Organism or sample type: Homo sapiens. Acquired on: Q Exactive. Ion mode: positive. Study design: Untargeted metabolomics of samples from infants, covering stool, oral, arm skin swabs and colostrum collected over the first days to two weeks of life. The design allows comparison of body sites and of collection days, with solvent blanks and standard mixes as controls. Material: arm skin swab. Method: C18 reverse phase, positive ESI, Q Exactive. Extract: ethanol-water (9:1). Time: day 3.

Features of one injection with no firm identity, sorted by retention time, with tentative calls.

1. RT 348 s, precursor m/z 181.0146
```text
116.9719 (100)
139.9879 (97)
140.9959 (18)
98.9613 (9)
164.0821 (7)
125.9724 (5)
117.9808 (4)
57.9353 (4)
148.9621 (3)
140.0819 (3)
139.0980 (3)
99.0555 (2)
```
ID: Reads as inorganic or metal-containing ion.

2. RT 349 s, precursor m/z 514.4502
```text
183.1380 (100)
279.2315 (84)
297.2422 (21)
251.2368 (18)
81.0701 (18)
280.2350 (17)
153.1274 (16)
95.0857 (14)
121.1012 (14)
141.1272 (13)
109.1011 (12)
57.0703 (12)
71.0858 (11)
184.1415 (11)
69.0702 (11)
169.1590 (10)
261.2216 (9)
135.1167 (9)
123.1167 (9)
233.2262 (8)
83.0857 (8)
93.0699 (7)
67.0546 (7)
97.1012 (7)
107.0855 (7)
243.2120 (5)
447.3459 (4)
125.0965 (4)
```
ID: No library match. Formula: undetermined. Fragments with one fitting formula: 135.1167 C10H15+, 123.1167 C9H15+, 121.1012 C9H13+, 109.1011 C8H13+, 107.0855 C8H11+, 97.1012 C7H13+, 95.0857 C7H11+, 93.0699 C7H9+, 83.0857 C6H11+, 81.0701 C6H9+, 71.0858 C5H11+, 69.0702 C5H9+, 67.0546 C5H7+, 57.0703 C4H9+.

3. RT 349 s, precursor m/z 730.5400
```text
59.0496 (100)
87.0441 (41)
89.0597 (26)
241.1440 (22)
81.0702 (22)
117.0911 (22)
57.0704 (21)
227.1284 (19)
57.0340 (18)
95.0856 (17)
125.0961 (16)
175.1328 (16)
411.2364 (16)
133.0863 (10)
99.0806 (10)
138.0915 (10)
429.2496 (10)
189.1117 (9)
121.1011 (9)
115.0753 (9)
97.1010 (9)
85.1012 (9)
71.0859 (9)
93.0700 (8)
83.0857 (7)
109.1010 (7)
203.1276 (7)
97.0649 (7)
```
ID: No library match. Candidate ion formulas, none certain: C40H77NO8P+ 0.36. Fragments with one fitting formula: 133.0863 C6H13O3+, 121.1011 C9H13+, 109.1010 C8H13+, 97.1010 C7H13+, 95.0856 C7H11+, 93.0700 C7H9+, 89.0597 C4H9O2+, 87.0441 C4H7O2+, 85.1012 C6H13+, 83.0857 C6H11+, 81.0702 C6H9+, 71.0859 C5H11+, 59.0496 C3H7O+, 57.0704 C4H9+, 57.0340 C3H5O+.

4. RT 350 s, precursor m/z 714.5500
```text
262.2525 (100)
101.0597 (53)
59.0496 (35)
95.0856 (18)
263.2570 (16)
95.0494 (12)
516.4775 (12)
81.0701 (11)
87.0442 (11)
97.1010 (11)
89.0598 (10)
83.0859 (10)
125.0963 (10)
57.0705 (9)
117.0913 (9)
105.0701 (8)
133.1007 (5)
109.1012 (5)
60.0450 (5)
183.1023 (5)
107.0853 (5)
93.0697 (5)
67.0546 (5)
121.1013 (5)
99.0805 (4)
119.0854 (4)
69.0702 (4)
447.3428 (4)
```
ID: A weak lead: HexCer 34:2;O3, C40H75NO9, [M+H]+.
Peak formulas, by exact mass: 516.4775: C34H62NO2+ (C6H14O7 lost); 262.2525: C18H32N+; 183.1023: C10H15O3+; 133.1007: C10H13+; 125.0963: C8H13O+; 121.1013: C9H13+; 119.0854: C9H11+; 117.0913: C6H13O2+; 109.1012: C8H13+; 107.0853: C8H11+; 105.0701: C8H9+; 101.0597: C5H9O2+; 99.0805: C6H11O+; 97.1010: C7H13+; 95.0856: C7H11+; 95.0494: C6H7O+; 93.0697: C7H9+; 87.0442: C4H7O2+; 83.0859: C6H11+; 81.0701: C6H9+; 69.0702: C5H9+; 67.0546: C5H7+; 60.0450: C2H6NO+; 59.0496: C3H7O+; 57.0705: C4H9+

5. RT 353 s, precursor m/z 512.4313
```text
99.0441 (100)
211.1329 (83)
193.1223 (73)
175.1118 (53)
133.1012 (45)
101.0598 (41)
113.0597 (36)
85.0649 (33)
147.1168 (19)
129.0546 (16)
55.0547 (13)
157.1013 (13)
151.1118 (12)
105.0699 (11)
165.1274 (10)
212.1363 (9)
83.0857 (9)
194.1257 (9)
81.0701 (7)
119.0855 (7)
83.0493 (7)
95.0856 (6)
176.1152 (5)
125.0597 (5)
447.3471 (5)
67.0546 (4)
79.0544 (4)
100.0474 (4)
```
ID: Likely formula C30H54O5 ([M+NH4]+, ion C30H58NO5+).
Peak formulas, by exact mass: 211.1329: C12H19O3+; 193.1223: C12H17O2+; 175.1118: C12H15O+; 165.1274: C11H17O+; 157.1013: C12H13+; 151.1118: C10H15O+; 147.1168: C11H15+; 133.1012: C10H13+; 129.0546: C6H9O3+; 125.0597: C7H9O2+; 119.0855: C9H11+; 113.0597: C6H9O2+; 105.0699: C8H9+; 101.0598: C5H9O2+; 99.0441: C5H7O2+; 95.0856: C7H11+; 85.0649: C5H9O+; 83.0857: C6H11+; 83.0493: C5H7O+; 81.0701: C6H9+; 79.0544: C6H7+; 67.0546: C5H7+; 55.0547: C4H7+

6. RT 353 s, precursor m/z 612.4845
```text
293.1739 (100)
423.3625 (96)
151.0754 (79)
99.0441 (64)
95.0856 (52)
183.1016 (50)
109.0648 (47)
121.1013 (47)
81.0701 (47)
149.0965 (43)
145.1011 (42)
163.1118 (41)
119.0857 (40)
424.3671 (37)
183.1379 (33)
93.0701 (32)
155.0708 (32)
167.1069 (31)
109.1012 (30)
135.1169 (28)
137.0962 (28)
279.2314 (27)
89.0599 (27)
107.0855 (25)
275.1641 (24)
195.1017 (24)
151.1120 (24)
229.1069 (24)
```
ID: Likely formula C35H62O7 ([M+NH4]+, ion C35H66NO7+). A better scan would help confirm this.
Peak formulas, by exact mass: 293.1739: C17H25O4+; 279.2314: C18H31O2+; 275.1641: C17H23O3+; 229.1069: C11H17O5+; 195.1017: C11H15O3+; 183.1379: C11H19O2+; 183.1016: C10H15O3+; 167.1069: C10H15O2+; 163.1118: C11H15O+; 155.0708: C8H11O3+; 151.1120: C10H15O+; 151.0754: C9H11O2+; 149.0965: C10H13O+; 145.1011: C11H13+; 137.0962: C9H13O+; 135.1169: C10H15+; 121.1013: C9H13+; 119.0857: C9H11+; 109.1012: C8H13+; 109.0648: C7H9O+; 107.0855: C8H11+; 99.0441: C5H7O2+; 95.0856: C7H11+; 93.0701: C7H9+; 81.0701: C6H9+

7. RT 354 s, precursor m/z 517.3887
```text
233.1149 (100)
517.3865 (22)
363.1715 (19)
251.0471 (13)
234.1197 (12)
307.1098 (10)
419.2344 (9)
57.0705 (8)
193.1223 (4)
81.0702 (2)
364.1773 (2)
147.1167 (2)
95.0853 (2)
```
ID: Tentative composition C30H54NaO5+. Another ion of the same compound would help confirm this.
Peak formulas, by exact mass: 517.3865: precursor; 233.1149: C12H18NaO3+; 57.0705: C4H9+

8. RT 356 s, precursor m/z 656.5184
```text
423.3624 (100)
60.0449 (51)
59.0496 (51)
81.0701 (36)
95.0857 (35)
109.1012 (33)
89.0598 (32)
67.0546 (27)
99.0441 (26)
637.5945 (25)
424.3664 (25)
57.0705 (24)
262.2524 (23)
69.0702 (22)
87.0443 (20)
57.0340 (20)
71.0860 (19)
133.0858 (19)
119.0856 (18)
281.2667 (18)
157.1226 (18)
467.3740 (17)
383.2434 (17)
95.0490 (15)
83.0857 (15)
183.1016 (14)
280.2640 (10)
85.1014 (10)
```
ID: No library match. Formula: undetermined. Fragments with one fitting formula: 119.0856 C9H11+, 109.1012 C8H13+, 95.0857 C7H11+, 89.0598 C4H9O2+, 87.0443 C4H7O2+, 85.1014 C6H13+, 83.0857 C6H11+, 81.0701 C6H9+, 71.0860 C5H11+, 69.0702 C5H9+, 67.0546 C5H7+, 60.0449 C2H6NO+, 59.0496 C3H7O+, 57.0705 C4H9+, 57.0340 C3H5O+.

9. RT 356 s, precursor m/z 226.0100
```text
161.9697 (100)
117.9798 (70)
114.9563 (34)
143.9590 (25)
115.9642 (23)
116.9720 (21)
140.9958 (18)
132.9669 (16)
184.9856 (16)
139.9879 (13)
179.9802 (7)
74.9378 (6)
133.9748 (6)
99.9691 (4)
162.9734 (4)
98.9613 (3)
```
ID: Reads as inorganic or metal-containing ion.

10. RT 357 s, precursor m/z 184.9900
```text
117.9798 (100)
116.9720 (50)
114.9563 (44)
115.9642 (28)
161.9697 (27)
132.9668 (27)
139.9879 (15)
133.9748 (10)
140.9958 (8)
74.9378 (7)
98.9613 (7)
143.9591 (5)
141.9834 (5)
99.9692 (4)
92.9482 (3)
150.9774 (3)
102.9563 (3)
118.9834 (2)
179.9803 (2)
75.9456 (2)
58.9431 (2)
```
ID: Reads as inorganic or metal-containing ion.

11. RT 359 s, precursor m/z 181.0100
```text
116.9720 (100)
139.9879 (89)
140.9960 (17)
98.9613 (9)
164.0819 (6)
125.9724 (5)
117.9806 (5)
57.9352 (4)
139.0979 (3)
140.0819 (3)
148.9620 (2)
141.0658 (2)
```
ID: Reads as inorganic or metal-containing ion. A better scan would help confirm this.

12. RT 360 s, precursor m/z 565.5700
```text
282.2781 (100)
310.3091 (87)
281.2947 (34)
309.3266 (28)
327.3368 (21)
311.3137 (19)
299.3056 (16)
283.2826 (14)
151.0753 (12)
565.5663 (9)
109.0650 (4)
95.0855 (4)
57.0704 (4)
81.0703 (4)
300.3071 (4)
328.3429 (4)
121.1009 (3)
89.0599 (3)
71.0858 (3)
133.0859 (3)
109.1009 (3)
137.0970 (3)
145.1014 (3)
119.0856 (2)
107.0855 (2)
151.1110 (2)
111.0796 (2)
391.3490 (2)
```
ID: Likely N-[2-(hexadecanoylamino)ethyl]octadecanamide, CCCCCCCCCCCCCCCCCC(=O)NCCNC(=O)CCCCCCCCCCCCCCC or a close isomer (C36H72N2O2, [M+H]+).
Ranked candidates for C36H72N2O2 [M+H]+: N-[2-(hexadecanoylamino)ethyl]octadecanamide, CCCCCCCCCCCCCCCCCC(=O)NCCNC(=O)CCCCCCCCCCCCCCC: 72%; not listed: 28%
Peak formulas, by exact mass: 565.5663: precursor; 327.3368: C20H43N2O+; 310.3091: C20H40NO+; 309.3266: C20H41N2+; 299.3056: C18H39N2O+; 282.2781: C18H36NO+; 281.2947: C18H37N2+; 151.0753: C9H11O2+; 109.0650: C7H9O+; 95.0855: C7H11+; 57.0704: C4H9+

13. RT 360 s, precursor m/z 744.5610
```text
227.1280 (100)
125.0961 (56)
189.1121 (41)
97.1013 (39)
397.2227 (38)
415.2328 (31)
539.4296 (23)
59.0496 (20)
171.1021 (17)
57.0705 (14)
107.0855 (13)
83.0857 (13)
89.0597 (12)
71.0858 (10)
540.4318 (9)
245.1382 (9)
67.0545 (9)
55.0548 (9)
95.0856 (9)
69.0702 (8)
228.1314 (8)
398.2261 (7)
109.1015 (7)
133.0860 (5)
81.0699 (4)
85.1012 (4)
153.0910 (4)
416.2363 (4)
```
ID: Tentative composition C41H78NO10+.
Peak formulas, by exact mass: 539.4296: C32H59O6+; 415.2328: C21H35O8+; 397.2227: C21H33O7+; 245.1382: C12H21O5+; 227.1280: C12H19O4+; 189.1121: C9H17O4+; 171.1021: C9H15O3+; 153.0910: C9H13O2+; 125.0961: C8H13O+; 109.1015: C8H13+; 107.0855: C8H11+; 97.1013: C7H13+; 95.0856: C7H11+; 85.1012: C6H13+; 83.0857: C6H11+; 81.0699: C6H9+; 71.0858: C5H11+; 69.0702: C5H9+; 67.0545: C5H7+; 59.0496: C3H7O+; 57.0705: C4H9+; 55.0548: C4H7+

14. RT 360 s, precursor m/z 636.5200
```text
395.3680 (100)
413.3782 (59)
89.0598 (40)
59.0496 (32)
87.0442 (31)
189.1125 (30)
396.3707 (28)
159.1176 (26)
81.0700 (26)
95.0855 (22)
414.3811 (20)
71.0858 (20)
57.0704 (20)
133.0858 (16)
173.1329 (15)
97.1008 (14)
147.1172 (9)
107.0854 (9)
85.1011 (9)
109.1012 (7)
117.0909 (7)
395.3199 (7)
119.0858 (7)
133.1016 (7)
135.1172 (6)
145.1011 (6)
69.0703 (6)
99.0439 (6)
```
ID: Tentative composition C38H70NO6+.
Peak formulas, by exact mass: 413.3782: C29H49O+; 189.1125: C9H17O4+; 173.1329: C13H17+; 159.1176: C12H15+; 147.1172: C11H15+; 145.1011: C11H13+; 135.1172: C10H15+; 133.1016: C10H13+; 119.0858: C9H11+; 117.0909: C6H13O2+; 109.1012: C8H13+; 107.0854: C8H11+; 99.0439: C5H7O2+; 97.1008: C7H13+; 95.0855: C7H11+; 87.0442: C4H7O2+; 85.1011: C6H13+; 81.0700: C6H9+; 71.0858: C5H11+; 69.0703: C5H9+; 59.0496: C3H7O+; 57.0704: C4H9+

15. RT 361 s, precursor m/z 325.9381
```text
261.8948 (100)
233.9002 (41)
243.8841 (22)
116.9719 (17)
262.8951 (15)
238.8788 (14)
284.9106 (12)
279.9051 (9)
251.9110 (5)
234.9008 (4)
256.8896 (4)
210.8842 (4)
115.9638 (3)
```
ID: Reads as inorganic or metal-containing ion.

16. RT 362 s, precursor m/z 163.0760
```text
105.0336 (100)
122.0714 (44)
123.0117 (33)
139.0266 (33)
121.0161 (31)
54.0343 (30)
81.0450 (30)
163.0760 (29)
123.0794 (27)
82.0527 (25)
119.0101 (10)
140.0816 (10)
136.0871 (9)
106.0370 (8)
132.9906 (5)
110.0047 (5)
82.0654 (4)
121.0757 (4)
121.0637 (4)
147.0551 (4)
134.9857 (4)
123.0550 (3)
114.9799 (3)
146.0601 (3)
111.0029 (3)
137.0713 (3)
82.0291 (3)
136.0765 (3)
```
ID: Composition C10H11O2+; not identified further.

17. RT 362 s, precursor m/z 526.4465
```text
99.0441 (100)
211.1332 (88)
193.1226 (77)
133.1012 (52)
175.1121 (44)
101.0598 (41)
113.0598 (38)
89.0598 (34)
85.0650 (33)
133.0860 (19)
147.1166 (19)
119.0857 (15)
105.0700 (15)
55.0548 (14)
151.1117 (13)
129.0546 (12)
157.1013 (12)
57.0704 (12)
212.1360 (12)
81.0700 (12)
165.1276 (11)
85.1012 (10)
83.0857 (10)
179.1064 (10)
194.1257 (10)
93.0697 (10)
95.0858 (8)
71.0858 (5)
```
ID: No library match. Formula: undetermined. Fragments with one fitting formula: 157.1013 C12H13+, 147.1166 C11H15+, 133.1012 C10H13+, 119.0857 C9H11+, 105.0700 C8H9+, 95.0858 C7H11+, 93.0697 C7H9+, 89.0598 C4H9O2+, 85.1012 C6H13+, 83.0857 C6H11+, 81.0700 C6H9+, 57.0704 C4H9+, 55.0548 C4H7+.

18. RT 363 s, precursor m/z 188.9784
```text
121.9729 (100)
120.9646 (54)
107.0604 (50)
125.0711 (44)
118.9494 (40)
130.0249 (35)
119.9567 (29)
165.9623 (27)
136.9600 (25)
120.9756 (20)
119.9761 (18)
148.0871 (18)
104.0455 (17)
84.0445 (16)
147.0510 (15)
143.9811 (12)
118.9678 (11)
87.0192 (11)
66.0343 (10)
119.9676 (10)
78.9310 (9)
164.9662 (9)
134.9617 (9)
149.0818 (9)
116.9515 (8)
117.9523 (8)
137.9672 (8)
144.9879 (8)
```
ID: Reads as inorganic or metal-containing ion.

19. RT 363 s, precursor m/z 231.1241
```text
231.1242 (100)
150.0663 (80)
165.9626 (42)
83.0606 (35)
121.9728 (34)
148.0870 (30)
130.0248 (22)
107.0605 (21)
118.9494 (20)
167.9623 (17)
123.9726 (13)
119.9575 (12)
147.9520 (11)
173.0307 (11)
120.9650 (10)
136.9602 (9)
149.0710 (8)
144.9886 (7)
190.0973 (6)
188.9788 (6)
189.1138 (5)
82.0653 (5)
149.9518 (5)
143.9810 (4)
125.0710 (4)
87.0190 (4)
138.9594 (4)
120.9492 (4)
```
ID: Composition C12H15N4O+; not identified further. A better scan would help confirm this.
